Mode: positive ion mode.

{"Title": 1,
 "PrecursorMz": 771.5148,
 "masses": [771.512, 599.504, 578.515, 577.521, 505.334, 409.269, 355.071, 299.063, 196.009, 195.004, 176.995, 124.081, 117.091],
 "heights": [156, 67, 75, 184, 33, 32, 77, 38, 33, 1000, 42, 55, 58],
 "ann": ["C40H77NaO10P+ (precursor)", "", "", "", "", "", "", "", "", "C3H9NaO6P+", "", "", "C6H13O2+"]}
Call: C40H77NaO10P+; most likely C40H77O10P as [M+Na]+. No structure assigned. Likely class: Glycerophospholipids. (p = 0.85). Observed at 447 s.

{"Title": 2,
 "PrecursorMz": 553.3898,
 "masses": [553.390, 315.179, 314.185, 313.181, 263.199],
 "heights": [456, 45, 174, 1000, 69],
 "ann": ["C30H58NaO5S+ (precursor)", "", "", "C15H30NaO3S+", "C15H28NaO2+"]}
Call: C30H58NaO5S+; most likely C30H58O5S as [M+Na]+. No structure assigned. (p = 0.71). Observed at 453 s.
Candidates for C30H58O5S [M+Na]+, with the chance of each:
  Didodecyl 3,3'-sulphinylbispropionate, CCCCCCCCCCCCOC(=O)CC[S+]([O-])CCC(=O)OCCCCCCCCCCCC, p=0.37
  none of these, p=0.63

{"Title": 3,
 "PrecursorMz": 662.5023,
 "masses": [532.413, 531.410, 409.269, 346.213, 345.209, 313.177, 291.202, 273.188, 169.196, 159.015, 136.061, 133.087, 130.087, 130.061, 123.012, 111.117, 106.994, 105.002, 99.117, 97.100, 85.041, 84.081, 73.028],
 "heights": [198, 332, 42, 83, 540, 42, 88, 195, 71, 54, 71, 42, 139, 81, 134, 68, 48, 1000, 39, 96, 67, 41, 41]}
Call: By mass alone: 169.196 C12H25+, 111.117 C8H15+, 85.041 C3H5N2O+. No formula scored well. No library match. Observed at 454 s.

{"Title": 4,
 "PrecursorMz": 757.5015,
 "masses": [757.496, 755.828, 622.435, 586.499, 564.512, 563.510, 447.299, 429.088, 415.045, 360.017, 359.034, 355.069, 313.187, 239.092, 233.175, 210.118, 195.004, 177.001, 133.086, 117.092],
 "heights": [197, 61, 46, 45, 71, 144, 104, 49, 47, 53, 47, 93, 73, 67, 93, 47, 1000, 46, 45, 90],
 "ann": ["C39H75NaO10P+ (precursor)", "", "", "", "", "C36H67O4+ (C3H8NaO6P lost)", "", "", "", "", "", "", "", "", "C12H25O4+", "", "C3H9NaO6P+", "C3H6NaO7+", "", "C6H13O2+"]}
Call: Best ion formula, uncertain: C39H75NaO10P+. Observed at 463 s.

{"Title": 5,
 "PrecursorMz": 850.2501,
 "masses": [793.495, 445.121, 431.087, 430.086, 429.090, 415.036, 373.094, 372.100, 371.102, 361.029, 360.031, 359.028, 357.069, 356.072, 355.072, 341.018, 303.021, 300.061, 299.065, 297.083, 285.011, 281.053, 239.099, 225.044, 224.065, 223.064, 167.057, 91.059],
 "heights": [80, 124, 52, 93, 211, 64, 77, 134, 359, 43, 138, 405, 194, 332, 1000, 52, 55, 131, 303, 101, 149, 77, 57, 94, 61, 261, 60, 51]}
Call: Reads as siloxane background ion. (p = 0.95). Observed at 469 s.

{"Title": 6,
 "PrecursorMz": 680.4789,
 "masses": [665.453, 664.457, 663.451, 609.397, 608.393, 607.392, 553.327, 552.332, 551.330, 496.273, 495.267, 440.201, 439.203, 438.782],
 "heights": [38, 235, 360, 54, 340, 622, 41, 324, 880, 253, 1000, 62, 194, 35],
 "ann": ["", "C41H63NO4P+ (CH4 lost)", "", "", "C37H55NO4P+ (C5H12 lost)", "C38H56O4P+ (C4H11N lost)", "", "", "C34H48O4P+ (C8H19N lost)", "", "C30H40O4P+ (C12H27N lost)", "C25H31NO4P+", "C26H32O4P+", ""]}
Call: Best ion formula, uncertain: C42H67NO4P+. (p = 0.86). Observed at 526 s.

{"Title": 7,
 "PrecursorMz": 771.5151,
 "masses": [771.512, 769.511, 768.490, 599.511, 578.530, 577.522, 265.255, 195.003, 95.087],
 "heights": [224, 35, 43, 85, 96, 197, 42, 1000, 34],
 "ann": ["C40H77NaO10P+ (precursor)", "", "", "", "", "", "C18H33O+", "C3H9NaO6P+", ""]}
Call: C40H77NaO10P+; most likely C40H77O10P as [M+Na]+. No structure assigned. Likely class: Glycerophospholipids. (p = 0.88). Observed at 543 s.

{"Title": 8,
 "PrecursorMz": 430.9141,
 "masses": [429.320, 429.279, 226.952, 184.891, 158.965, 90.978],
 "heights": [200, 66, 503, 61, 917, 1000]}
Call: Probably not a sample metabolite as such: salt cluster ion, C6H6O12Na7+. (p = 0.84). Observed at 554 s.

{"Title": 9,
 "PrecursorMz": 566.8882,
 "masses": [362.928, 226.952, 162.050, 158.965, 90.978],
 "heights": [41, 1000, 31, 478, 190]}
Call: Reads as inorganic or metal-containing ion. (p = 0.80). Observed at 554 s.

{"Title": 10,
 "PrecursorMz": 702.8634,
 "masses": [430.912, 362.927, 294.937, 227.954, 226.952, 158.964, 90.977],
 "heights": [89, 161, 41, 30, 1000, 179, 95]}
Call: Probably not a sample metabolite as such: salt cluster ion, C7H14O21P2Na9+. This scan alone may not settle the call. (p = 0.73). Observed at 555 s.

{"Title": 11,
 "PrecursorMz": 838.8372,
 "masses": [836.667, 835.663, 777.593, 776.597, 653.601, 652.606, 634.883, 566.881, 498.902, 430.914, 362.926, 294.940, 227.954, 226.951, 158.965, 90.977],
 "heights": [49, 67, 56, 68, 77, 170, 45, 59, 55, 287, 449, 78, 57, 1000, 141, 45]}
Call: Probably not a sample metabolite as such: salt cluster ion, C12H8O20F6Na11+. (p = 0.89). Observed at 556 s.

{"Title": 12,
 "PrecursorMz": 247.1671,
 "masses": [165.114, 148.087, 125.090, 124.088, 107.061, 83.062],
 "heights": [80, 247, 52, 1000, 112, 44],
 "ann": ["C8H13N4+ (C4H6N2 lost)", "C8H10N3+ (C4H9N3 lost)", "", "C6H10N3+ (C6H9N3 lost)", "C6H7N2+ (C6H12N4 lost)", "C4H7N2+ (C8H12N4 lost)"]}
Call: Best ion formula, uncertain: C12H19N6+. (p = 0.74). Observed at 557 s.

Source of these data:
Species: Escherichia coli
Mass spectrometer: impact HD
Strain: BL21
Genotype: carries pCap05 vector with Akkermansia BGC
Extract: methanol-water (4:1)
Title: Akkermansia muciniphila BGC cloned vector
Keywords: Gut microbiome, Akkermansia muciniphila
